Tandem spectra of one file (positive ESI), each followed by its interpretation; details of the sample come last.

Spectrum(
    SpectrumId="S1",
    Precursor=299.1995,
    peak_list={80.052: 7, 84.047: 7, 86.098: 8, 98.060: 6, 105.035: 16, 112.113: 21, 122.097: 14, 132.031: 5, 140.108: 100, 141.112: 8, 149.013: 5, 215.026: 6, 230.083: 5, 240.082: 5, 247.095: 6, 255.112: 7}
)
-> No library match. Formula: undetermined. By mass alone: 122.097 C8H12N+, 112.113 C7H14N+, 86.098 C5H12N+. Retention time: 3.8 min.

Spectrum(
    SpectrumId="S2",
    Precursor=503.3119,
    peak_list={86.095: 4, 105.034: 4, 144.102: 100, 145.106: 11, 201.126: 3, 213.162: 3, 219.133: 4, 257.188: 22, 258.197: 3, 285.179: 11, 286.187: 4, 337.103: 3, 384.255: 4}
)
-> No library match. Tentative formulas, best first: C28H43N2O6+, score 0.22. Retention time: 3.0 min.

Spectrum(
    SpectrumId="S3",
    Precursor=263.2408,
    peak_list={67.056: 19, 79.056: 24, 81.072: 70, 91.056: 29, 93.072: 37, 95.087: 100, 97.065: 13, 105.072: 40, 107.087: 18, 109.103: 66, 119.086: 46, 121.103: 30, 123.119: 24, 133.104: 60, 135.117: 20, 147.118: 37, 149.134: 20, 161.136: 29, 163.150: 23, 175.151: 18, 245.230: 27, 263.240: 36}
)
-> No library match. Formula: undetermined. Losses from the precursor: H2O to 245.230. Retention time: 6.8 min.

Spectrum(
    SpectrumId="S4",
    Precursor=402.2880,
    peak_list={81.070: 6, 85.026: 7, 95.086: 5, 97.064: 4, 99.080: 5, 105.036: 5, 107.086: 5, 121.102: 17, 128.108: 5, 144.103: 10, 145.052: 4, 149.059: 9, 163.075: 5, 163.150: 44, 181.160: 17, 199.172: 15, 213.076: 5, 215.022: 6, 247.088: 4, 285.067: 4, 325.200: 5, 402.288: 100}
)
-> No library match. Formula: undetermined. By mass alone: 128.108 C7H14NO+, 121.102 C9H13+, 107.086 C8H11+, 95.086 C7H11+, 81.070 C6H9+. Retention time: 4.2 min.

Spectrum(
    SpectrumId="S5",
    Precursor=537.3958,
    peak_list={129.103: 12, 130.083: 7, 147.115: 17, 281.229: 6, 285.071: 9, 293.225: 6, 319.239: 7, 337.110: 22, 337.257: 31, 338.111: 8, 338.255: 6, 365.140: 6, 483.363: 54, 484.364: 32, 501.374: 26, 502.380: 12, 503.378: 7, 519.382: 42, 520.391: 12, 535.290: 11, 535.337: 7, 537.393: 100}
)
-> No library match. Formula: undetermined. Losses from the precursor: 2 H2O to 501.374, 3 H2O to 483.363. Retention time: 4.3 min.

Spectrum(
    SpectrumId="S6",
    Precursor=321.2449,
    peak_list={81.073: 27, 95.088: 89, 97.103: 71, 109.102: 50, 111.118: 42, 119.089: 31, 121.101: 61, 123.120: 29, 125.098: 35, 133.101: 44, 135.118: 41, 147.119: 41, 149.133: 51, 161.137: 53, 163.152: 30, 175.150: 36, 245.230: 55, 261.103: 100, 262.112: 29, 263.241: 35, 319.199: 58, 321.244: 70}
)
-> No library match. Formula: undetermined. By mass alone: 149.133 C11H17+, 121.101 C9H13+, 111.118 C8H15+. Retention time: 6.8 min.

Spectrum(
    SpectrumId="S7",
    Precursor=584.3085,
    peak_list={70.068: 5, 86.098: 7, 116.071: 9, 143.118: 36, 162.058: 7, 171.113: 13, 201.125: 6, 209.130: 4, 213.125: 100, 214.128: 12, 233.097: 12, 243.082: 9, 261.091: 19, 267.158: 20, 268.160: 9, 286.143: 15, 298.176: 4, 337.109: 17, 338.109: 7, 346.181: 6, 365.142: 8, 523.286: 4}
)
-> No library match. Formula: undetermined. By mass alone: 143.118 C7H15N2O+, 116.071 C5H10NO2+. Retention time: 3.1 min.

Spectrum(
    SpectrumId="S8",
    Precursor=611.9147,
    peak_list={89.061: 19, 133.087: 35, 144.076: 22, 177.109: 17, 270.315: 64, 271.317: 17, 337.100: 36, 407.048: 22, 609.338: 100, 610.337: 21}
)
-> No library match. Formula: undetermined. By mass alone: 144.076 C5H10N3O2+, 133.087 C6H13O3+, 89.061 C4H9O2+. Commonly read as 133.087 (polyethylene glycol unit), 89.061 (polyethylene glycol unit), though other structures fit. Retention time: 7.8 min.

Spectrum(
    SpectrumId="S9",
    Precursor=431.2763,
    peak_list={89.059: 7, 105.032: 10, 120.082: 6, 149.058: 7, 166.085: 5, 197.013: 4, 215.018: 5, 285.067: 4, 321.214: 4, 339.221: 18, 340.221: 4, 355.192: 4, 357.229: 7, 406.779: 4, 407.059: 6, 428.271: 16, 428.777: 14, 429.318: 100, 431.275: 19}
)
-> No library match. Formula: undetermined. By mass alone: 120.082 C8H10N+, 89.059 C4H9O2+. Retention time: 7.3 min.

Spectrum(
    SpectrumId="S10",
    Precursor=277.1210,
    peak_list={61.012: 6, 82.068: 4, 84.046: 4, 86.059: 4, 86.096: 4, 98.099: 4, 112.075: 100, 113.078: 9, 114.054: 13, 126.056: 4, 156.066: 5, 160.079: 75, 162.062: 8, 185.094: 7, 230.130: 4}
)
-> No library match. Tentative formulas, best first: C11H21N2O4S+, score 0.49. By mass alone: 114.054 C5H8NO2+. Retention time: 0.4 min.

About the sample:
Source: Homo sapiens
Acquired on: maXis
Preparation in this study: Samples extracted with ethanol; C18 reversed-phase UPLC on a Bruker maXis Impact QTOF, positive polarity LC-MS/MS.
Sample metadata: material: feces; method: C18 RP-UPLC maXis Impact positive mode; clinical group: healthy late preterm infant
